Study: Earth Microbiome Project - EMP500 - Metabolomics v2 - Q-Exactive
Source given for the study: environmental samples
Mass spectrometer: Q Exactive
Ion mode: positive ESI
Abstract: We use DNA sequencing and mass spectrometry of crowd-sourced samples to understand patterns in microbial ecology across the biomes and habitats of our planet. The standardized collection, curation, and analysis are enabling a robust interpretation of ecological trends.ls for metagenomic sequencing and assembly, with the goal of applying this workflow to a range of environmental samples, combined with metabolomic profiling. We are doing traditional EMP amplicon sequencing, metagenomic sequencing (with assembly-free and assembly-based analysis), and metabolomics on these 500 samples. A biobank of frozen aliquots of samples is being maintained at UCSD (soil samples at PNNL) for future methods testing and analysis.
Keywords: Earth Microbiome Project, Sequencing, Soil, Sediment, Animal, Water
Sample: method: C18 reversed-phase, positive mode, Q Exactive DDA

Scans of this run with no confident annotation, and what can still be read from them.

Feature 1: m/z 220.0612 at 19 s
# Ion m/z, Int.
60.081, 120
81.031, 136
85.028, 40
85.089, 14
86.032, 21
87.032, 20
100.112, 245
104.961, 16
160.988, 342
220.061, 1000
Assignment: Tentative composition C6H15NNaO4S+. This ion alone may not settle the call.
Annotated peaks: m/z 220.061 precursor; m/z 160.988 C3H6NaO4S+ (C3H9N lost); m/z 104.961 H2NaO3S+ (C6H13NO lost); m/z 100.112 C6H14N+ (HNaO4S lost); m/z 85.028 C4H5O2+ (C2H10NNaO2S lost); m/z 81.031 C3H6NaO+ (C3H9NO3S lost); m/z 60.081 C3H10N+ (C3H5NaO4S lost)

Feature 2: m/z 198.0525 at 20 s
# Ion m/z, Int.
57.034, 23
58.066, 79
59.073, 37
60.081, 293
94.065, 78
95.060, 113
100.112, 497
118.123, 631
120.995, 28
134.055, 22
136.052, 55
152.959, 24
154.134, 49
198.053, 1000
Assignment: Composition C7H13KNO3+; not identified further. This ion alone may not settle the call.

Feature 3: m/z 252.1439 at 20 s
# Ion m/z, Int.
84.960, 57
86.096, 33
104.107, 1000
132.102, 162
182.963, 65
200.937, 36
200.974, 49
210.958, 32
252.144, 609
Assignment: Ion C10H22NO6+, likely [M]+ of C10H22NO6; structure open.
Structure candidates for C10H22NO6 [M]+, most likely first: C[N+](C)(C)CCOC(=O)C(O)C(O)C(O)CO (in silico) 0.20; other 0.80
Annotated peaks: m/z 252.144 precursor; m/z 132.102 C6H14NO2+ (C4H8O4 lost); m/z 104.107 C5H14NO+ (C5H8O5 lost)

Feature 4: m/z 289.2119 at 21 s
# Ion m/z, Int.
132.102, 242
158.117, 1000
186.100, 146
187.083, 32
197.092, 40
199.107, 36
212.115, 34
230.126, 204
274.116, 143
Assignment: Candidate ion formulas, none certain: C14H29N2O4+, score 0.60. The first would be C14H28N2O4 as [M+H]+. If C14H29N2O4+: assigned ions: 158.117 C8H16NO2+, 132.102 C6H14NO2+.

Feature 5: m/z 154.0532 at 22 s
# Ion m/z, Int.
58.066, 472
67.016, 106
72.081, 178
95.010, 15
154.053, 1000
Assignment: [M+H]+ of C4H11NO3S, probably 2-(Dimethylamino)ethanesulfonic acid, CN(C)CCS(=O)(=O)O. Class: Organic sulfonic acids and derivatives.
Structure candidates for C4H11NO3S [M+H]+, most likely first: 2-(Dimethylamino)ethanesulfonic acid, CN(C)CCS(=O)(=O)O 0.74; other 0.26
Annotated peaks: m/z 154.053 precursor; m/z 72.081 C4H10N+ (*CCN(C)C); m/z 58.066 C3H8N+ dimethyliminium

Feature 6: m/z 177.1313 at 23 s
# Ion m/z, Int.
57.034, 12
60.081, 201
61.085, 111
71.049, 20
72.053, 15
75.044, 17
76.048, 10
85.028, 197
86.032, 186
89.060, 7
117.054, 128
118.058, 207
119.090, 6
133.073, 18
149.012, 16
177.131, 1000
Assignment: Composition C8H18NO3+; not identified further. The selected precursor is its M+1 isotope peak.

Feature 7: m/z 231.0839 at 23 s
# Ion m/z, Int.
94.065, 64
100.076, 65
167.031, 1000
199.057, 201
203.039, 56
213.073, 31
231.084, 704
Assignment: Tentative composition C8H16NaO6+. This ion alone may not settle the call.
Annotated peaks: m/z 231.084 precursor; m/z 199.057 C7H12NaO5+ (CH4O lost)

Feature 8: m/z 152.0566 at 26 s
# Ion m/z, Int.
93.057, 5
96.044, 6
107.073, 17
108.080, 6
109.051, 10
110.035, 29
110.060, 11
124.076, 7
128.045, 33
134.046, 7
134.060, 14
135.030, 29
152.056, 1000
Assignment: Composition C5H6N5O+; not identified further.

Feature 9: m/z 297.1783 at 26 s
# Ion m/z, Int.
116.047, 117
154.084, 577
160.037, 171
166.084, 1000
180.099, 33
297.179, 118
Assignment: Candidate ion formulas, none certain: C13H26N2NaO4+, score 0.12.

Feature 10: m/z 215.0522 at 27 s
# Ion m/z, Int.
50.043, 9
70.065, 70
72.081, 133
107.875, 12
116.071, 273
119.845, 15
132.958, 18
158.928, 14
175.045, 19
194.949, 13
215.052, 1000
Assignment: Not annotated.

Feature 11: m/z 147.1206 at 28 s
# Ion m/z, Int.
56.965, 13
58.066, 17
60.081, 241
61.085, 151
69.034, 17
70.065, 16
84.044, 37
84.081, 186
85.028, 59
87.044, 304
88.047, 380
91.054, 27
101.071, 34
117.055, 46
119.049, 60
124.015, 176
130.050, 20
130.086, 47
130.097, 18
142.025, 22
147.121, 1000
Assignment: Composition C7H16NO2+; not identified further. The selected precursor is its M+1 isotope peak.

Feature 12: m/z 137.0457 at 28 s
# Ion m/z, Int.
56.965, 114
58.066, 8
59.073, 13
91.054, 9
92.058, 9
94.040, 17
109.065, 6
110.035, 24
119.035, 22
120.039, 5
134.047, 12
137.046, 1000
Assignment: Ion C5H5N4O+, likely [M+H]+ of C5H4N4O; structure open.

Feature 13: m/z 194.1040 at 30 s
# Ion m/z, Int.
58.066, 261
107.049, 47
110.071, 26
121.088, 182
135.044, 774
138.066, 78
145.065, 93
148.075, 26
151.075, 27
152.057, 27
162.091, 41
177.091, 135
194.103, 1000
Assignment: Composition C8H12N5O+; not identified further.

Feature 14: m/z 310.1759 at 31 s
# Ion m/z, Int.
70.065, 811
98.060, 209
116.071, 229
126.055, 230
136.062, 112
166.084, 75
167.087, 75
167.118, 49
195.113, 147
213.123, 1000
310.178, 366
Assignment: Likely Pro-Pro-Pro, O=C(O)C1CCCN1C(=O)C1CCCN1C(=O)C1CCCN1 or a close isomer (C15H23N3O4, [M+H]+).
Structure candidates for C15H23N3O4 [M+H]+, most likely first: Pro-Pro-Pro, O=C(O)C1CCCN1C(=O)C1CCCN1C(=O)C1CCCN1 0.78; other 0.22
Annotated peaks: m/z 310.178 precursor; m/z 213.123 C10H17N2O3+ (C5H7NO lost); m/z 195.113 C10H15N2O2+ (C5H9NO2 lost); m/z 167.118 C9H15N2O+ (C6H9NO3 lost); m/z 126.055 C6H8NO2+ (C9H16N2O2 lost); m/z 116.071 C5H10NO2+ (C10H14N2O2 lost); m/z 98.060 C5H8NO+; m/z 70.065 C4H8N+

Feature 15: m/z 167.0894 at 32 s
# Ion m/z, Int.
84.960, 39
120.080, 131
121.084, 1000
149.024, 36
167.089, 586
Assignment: Composition C9H12NO2+; not identified further. The selected precursor is its M+1 isotope peak.

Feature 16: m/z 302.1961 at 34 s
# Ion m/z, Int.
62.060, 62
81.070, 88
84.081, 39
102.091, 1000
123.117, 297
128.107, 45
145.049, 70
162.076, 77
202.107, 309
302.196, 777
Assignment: [M+H]+ of C15H27NO5; a weak lead is CC1(C)CC(OC(=O)CCC(=O)O)CC(C)(C)N1CCO or something close to it.
Structure candidates for C15H27NO5 [M+H]+, most likely first: CC1(C)CC(O)CC(C)(C)N1CCOC(=O)CCC(=O)O 0.30; CC1(C)CC(OC(=O)CCC(=O)O)CC(C)(C)N1CCO 0.30; other 0.40
Annotated peaks: m/z 302.196 precursor; m/z 202.107 C9H16NO4+ (C6H12O lost); m/z 162.076 C6H12NO4+ (C9H16O lost); m/z 145.049 C6H9O4+ (C9H19NO lost); m/z 128.107 C7H14NO+ (C8H14O4 lost); m/z 123.117 C9H15+ (C6H13NO5 lost); m/z 102.091 C5H12NO+; m/z 81.070 C6H9+; m/z 62.060 C2H8NO+

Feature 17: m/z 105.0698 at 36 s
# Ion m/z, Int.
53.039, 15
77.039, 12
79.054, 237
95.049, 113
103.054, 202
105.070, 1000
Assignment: Composition C8H9+; not identified further.

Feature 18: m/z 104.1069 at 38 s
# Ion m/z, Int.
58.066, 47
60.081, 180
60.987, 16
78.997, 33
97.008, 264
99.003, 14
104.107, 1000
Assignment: Composition C5H14NO+; not identified further.

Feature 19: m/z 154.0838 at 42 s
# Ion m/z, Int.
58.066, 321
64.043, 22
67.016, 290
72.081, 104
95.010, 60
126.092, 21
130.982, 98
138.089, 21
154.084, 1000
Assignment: Ion C6H13NNaO2+, likely [M+Na]+ of C6H13NO2; structure open.
Structure candidates for C6H13NO2 [M+Na]+, most likely first: Alanine betaine, CC(C(=O)[O-])[N+](C)(C)C 0.18; other 0.82
Annotated peaks: m/z 154.084 precursor; m/z 95.010 C3H4NaO2+ (C3H9N lost); m/z 72.081 C4H10N+ (C2H3NaO2 lost); m/z 67.016 C2H4NaO+ (C4H9NO lost); m/z 58.066 C3H8N+ (C3H5NaO2 lost)
